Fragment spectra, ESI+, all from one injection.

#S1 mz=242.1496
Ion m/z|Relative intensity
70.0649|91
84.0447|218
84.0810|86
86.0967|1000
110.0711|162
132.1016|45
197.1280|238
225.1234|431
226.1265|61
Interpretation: Tentatively CC(C)CC1NC(=O)C(CCC(N)=O)NC1=O or a related isomer (C11H19N3O3, [M+H]+). Likely class: Carboxylic acids and derivatives. RT = 1.4 min.
Assigned peaks: 225.1234 C11H17N2O3+ | 197.1280 C10H17N2O2+ | 132.1016 C6H14NO2+ | 110.0711 C5H8N3+ | 86.0967 C5H12N+ | 84.0810 C5H10N+ | 84.0447 C4H6NO+ | 70.0649 C4H8N+
Candidates for C11H19N3O3 [M+H]+, with the chance of each: CC(C)CC1NC(=O)C(CCC(N)=O)NC1=O, p=0.60 | 3-(5-butan-2-yl-3,6-dioxopiperazin-2-yl)propanamide, CCC(C)C1NC(=O)C(CCC(N)=O)NC1=O (in silico), p=0.03 | other, p=0.37

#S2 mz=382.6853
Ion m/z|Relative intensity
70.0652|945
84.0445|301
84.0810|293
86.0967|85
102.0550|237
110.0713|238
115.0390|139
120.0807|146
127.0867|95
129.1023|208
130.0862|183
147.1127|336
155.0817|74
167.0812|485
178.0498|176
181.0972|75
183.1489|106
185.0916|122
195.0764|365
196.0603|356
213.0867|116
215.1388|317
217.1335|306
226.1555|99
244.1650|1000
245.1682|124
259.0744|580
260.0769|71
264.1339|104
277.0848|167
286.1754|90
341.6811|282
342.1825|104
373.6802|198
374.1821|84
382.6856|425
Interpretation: Fragments with one fitting formula: 147.1127 C6H15N2O2+, 115.0390 C5H7O3+, 110.0713 C5H8N3+, 102.0550 C4H8NO2+, 86.0967 C5H12N+, 84.0810 C5H10N+, 84.0445 C4H6NO+, 70.0652 C4H8N+. Often a marker: 110.0713 (histidine immonium), 84.0810 (lysine or pipecolate immonium), 84.0445 (glutamate or glutamine fragment); isomers are possible. RT = 1.4 min

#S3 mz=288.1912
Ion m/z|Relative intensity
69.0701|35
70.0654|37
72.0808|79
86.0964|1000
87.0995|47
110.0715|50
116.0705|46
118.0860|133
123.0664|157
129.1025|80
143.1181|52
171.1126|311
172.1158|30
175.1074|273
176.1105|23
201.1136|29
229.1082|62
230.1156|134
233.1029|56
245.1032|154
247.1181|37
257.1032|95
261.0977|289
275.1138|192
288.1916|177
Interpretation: Best ion formula, uncertain: C13H26N3O4+. RT = 1.4 min.
Assigned peaks: 288.1916 C13H26N3O4+ precursor | 175.1074 C7H15N2O3+ | 171.1126 C8H15N2O2+ | 143.1181 C7H15N2O+ | 129.1025 C6H13N2O+ | 123.0664 C4H11O4+ | 118.0860 C5H12NO2+ | 116.0705 C5H10NO2+ | 110.0715 C5H8N3+ | 86.0964 C5H12N+ | 72.0808 C4H10N+
Candidates for C13H25N3O4 [M+H]+, with the chance of each: Leu-Gly-Val, CC(C)CC(N)C(=O)NCC(=O)NC(C(=O)O)C(C)C, p=0.12 | Ile-Gly-Val, CCC(C)C(N)C(=O)NCC(=O)NC(C(=O)O)C(C)C, p=0.09 | other, p=0.79

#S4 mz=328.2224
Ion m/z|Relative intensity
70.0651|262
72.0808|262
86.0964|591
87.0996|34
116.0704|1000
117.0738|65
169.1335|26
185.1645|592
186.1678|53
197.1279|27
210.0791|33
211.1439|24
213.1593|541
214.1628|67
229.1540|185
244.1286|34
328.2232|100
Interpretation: Tentatively Leu-Val-Pro, CC(C)CC(N)C(=O)NC(C(=O)N1CCCC1C(=O)O)C(C)C or a related isomer (C16H29N3O4, [M+H]+). Likely class: Carboxylic acids and derivatives. RT = 1.4 min.
Assigned peaks: 328.2232 C16H30N3O4+ precursor | 229.1540 C11H21N2O3+ | 213.1593 C11H21N2O2+ | 185.1645 C10H21N2O+ | 116.0704 C5H10NO2+ | 86.0964 C5H12N+ | 72.0808 C4H10N+ | 70.0651 C4H8N+
Candidates for C16H29N3O4 [M+H]+, with the chance of each: Ile-Val-Pro, CCC(C)C(N)C(=O)NC(C(=O)N1CCCC1C(=O)O)C(C)C, p=0.10 | Val-Ile-Pro, CCC(C)C(NC(=O)C(N)C(C)C)C(=O)N1CCCC1C(=O)O, p=0.08 | Leu-Val-Pro, CC(C)CC(N)C(=O)NC(C(=O)N1CCCC1C(=O)O)C(C)C, p=0.06 | Val-Leu-Pro, CC(C)CC(NC(=O)C(N)C(C)C)C(=O)N1CCCC1C(=O)O, p=0.04 | other, p=0.72

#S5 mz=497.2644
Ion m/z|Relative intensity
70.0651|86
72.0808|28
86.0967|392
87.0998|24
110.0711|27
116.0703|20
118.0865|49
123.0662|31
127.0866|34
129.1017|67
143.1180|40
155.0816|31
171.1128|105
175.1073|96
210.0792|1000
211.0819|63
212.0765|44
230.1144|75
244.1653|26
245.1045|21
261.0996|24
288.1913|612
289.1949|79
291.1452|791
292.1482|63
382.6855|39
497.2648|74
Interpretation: Fragments with one fitting formula: 86.0967 C5H12N+, 70.0651 C4H8N+. Often a marker: 86.0967 (leucine or isoleucine immonium); isomers are possible. RT = 1.4 min

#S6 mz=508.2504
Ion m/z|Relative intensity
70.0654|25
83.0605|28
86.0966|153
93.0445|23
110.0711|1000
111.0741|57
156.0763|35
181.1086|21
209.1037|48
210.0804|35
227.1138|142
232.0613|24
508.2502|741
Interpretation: Ion formula C22H34N7O7+; adduct and structure open. Likely class: Polypeptides. This scan alone may not settle the call. RT = 1.4 min.
Assigned peaks: 508.2502 C22H34N7O7+ precursor | 209.1037 C9H13N4O2+ | 110.0711 C5H8N3+ | 86.0966 C5H12N+

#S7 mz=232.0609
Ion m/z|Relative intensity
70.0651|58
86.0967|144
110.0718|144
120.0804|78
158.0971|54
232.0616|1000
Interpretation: Best ion formula, uncertain: C7H15NNaO4S+. This scan alone may not settle the call. RT = 1.4 min

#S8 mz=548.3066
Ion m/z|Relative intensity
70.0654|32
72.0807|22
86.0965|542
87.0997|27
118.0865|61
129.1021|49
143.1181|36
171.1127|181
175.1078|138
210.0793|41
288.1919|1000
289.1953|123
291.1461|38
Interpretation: Fragments with one fitting formula: 118.0865 C5H12NO2+, 86.0965 C5H12N+. Often a marker: 86.0965 (leucine or isoleucine immonium); isomers are possible. RT = 1.5 min

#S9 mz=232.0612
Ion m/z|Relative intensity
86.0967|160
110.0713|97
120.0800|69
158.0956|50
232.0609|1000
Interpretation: [M+Na]+ of C7H15NO4S, probably 3[N-Morpholino]propane sulfonic acid, O=S(=O)(O)CCCN1CCOCC1. This scan alone may not settle the call. RT = 1.5 min.
Assigned peaks: 232.0609 C7H15NNaO4S+ precursor | 86.0967 C5H12N+
Candidates for C7H15NO4S [M+Na]+, with the chance of each: 3[N-Morpholino]propane sulfonic acid, O=S(=O)(O)CCCN1CCOCC1, p=0.80 | other, p=0.20

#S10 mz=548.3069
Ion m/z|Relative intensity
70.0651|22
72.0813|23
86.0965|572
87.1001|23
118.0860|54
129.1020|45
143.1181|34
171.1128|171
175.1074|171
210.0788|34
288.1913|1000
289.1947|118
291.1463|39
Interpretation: Fragments with one fitting formula: 118.0860 C5H12NO2+, 86.0965 C5H12N+. Often a marker: 86.0965 (leucine or isoleucine immonium); isomers are possible. RT = 1.5 min

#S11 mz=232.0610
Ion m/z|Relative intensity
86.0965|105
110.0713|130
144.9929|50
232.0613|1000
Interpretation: [M+Na]+ of C7H15NO4S, probably 3[N-Morpholino]propane sulfonic acid, O=S(=O)(O)CCCN1CCOCC1. This scan alone may not settle the call. RT = 1.5 min.
Assigned peaks: 232.0613 C7H15NNaO4S+ precursor | 144.9929 C3H6NaO3S+ | 86.0965 C5H12N+
Candidates for C7H15NO4S [M+Na]+, with the chance of each: 3[N-Morpholino]propane sulfonic acid, O=S(=O)(O)CCCN1CCOCC1, p=0.80 | other, p=0.20

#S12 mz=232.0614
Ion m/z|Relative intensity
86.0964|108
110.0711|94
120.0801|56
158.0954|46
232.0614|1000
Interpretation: [M+Na]+ of C7H15NO4S, probably 3[N-Morpholino]propane sulfonic acid, O=S(=O)(O)CCCN1CCOCC1. This scan alone may not settle the call. RT = 1.5 min.
Assigned peaks: 232.0614 C7H15NNaO4S+ precursor | 86.0964 C5H12N+
Candidates for C7H15NO4S [M+Na]+, with the chance of each: 3[N-Morpholino]propane sulfonic acid, O=S(=O)(O)CCCN1CCOCC1, p=0.78 | other, p=0.22

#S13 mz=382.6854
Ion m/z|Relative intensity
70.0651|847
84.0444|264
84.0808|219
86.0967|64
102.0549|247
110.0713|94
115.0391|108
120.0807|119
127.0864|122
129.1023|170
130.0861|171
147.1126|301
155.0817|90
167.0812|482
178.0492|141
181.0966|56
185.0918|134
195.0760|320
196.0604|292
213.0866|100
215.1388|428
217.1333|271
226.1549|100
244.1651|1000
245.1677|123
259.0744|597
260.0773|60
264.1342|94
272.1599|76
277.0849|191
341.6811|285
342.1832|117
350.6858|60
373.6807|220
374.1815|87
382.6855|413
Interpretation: Fragments with one fitting formula: 147.1126 C6H15N2O2+, 115.0391 C5H7O3+, 110.0713 C5H8N3+, 102.0549 C4H8NO2+, 86.0967 C5H12N+, 84.0808 C5H10N+, 84.0444 C4H6NO+, 70.0651 C4H8N+. Often a marker: 84.0808 (lysine or pipecolate immonium), 84.0444 (glutamate or glutamine fragment), 70.0651 (proline immonium); isomers are possible. RT = 1.6 min

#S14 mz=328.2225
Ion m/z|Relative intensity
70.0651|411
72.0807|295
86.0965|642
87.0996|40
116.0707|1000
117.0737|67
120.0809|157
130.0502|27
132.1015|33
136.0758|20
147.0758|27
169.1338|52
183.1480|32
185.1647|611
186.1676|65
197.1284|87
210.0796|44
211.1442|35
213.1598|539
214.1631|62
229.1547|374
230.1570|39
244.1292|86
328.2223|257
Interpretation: Tentatively Leu-Val-Pro, CC(C)CC(N)C(=O)NC(C(=O)N1CCCC1C(=O)O)C(C)C or a related isomer (C16H29N3O4, [M+H]+). Likely class: Carboxylic acids and derivatives. RT = 1.6 min.
Assigned peaks: 328.2223 C16H30N3O4+ precursor | 244.1292 C10H18N3O4+ | 229.1547 C11H21N2O3+ | 213.1598 C11H21N2O2+ | 197.1284 C10H17N2O2+ | 185.1647 C10H21N2O+ | 169.1338 C9H17N2O+ | 116.0707 C5H10NO2+ | 86.0965 C5H12N+ | 72.0807 C4H10N+ | 70.0651 C4H8N+
Candidates for C16H29N3O4 [M+H]+, with the chance of each: Ile-Val-Pro, CCC(C)C(N)C(=O)NC(C(=O)N1CCCC1C(=O)O)C(C)C, p=0.10 | Val-Ile-Pro, CCC(C)C(NC(=O)C(N)C(C)C)C(=O)N1CCCC1C(=O)O, p=0.08 | Leu-Val-Pro, CC(C)CC(N)C(=O)NC(C(=O)N1CCCC1C(=O)O)C(C)C, p=0.06 | Val-Leu-Pro, CC(C)CC(NC(=O)C(N)C(C)C)C(=O)N1CCCC1C(=O)O, p=0.04 | other, p=0.72

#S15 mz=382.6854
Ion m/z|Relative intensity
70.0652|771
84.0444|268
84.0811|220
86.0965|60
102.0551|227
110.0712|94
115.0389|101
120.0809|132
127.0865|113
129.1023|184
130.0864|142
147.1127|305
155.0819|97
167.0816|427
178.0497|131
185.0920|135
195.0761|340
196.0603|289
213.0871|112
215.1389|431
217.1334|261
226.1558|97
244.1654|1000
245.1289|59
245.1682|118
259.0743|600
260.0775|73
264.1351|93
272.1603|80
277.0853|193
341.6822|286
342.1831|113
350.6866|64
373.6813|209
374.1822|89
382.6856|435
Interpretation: Fragments with one fitting formula: 155.0819 C7H11N2O2+, 147.1127 C6H15N2O2+, 115.0389 C5H7O3+, 110.0712 C5H8N3+, 102.0551 C4H8NO2+, 86.0965 C5H12N+, 84.0811 C5H10N+, 84.0444 C4H6NO+, 70.0652 C4H8N+. Often a marker: 84.0811 (lysine or pipecolate immonium), 84.0444 (glutamate or glutamine fragment), 70.0652 (proline immonium); isomers are possible. RT = 1.6 min

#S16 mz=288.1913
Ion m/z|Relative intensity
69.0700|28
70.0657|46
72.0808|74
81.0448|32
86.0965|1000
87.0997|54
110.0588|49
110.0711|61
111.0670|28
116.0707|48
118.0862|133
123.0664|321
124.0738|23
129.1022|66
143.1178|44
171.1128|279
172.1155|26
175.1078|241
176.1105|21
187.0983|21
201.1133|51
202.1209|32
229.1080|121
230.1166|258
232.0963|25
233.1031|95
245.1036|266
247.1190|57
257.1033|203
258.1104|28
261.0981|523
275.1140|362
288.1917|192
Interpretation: Best ion formula, uncertain: C13H26N3O4+. RT = 1.6 min.
Assigned peaks: 288.1917 C13H26N3O4+ precursor | 201.1133 C10H17O4+ | 175.1078 C7H15N2O3+ | 171.1128 C8H15N2O2+ | 143.1178 C7H15N2O+ | 129.1022 C6H13N2O+ | 123.0664 C4H11O4+ | 118.0862 C5H12NO2+ | 116.0707 C5H10NO2+ | 110.0711 C5H8N3+ | 86.0965 C5H12N+ | 72.0808 C4H10N+ | 70.0657 C4H8N+
Candidates for C13H25N3O4 [M+H]+, with the chance of each: Leu-Gly-Val, CC(C)CC(N)C(=O)NCC(=O)NC(C(=O)O)C(C)C, p=0.12 | Ile-Gly-Val, CCC(C)C(N)C(=O)NCC(=O)NC(C(=O)O)C(C)C, p=0.09 | other, p=0.79

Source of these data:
Acquired on: impact II
Sample: run type: medium control; medium: LB; material: LB culture medium
Keywords: microbeMAAST, Burkholderia, Virbrio
Accession: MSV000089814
